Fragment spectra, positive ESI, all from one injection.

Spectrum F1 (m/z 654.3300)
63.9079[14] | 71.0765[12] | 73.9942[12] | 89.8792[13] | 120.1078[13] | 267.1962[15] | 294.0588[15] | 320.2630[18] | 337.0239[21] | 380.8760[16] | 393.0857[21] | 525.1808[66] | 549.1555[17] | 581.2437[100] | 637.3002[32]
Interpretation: Best ion formula, uncertain: C33H54NO8P2+. It comes off at 2.2 min.
Annotated peaks: 267.1962 = C16H27O3+; 337.0239 = C11H15O8P2+; 393.0857 = C15H23O8P2+; 525.1808 = C25H35O8P2+; 581.2437 = C29H43O8P2+
Possible structures for C33H50O8P2 [M+NH4]+ (probability): CC(C)(C)c1ccc(OP2(=O)OCC3(CO2)COP(=O)(Oc2ccc(C(C)(C)C)cc2C(C)(C)C)OC3)c(C(C)(C)C)c1 0.32; other 0.68

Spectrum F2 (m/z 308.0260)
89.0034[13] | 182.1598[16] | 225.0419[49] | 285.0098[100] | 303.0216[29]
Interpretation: Reads as siloxane background ion. It comes off at 2.2 min.

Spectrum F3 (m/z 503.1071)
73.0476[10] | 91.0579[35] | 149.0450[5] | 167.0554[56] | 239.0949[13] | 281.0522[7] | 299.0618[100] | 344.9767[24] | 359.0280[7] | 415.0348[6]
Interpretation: Reads as siloxane background ion. It comes off at 2.2 min.

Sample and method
Species: Homo sapiens
Mass spectrometer: Thermo Scientific Q Exactive Orbitrap
Run details: method: lipidomics positive mode; time: 6 months after transplantation; clinical group: secondary progressive multiple sclerosis; material: cerebrospinal fluid; treatment: intracerebroventricular transplantation of allogeneic neural stem cells; time group: FU6
Dataset: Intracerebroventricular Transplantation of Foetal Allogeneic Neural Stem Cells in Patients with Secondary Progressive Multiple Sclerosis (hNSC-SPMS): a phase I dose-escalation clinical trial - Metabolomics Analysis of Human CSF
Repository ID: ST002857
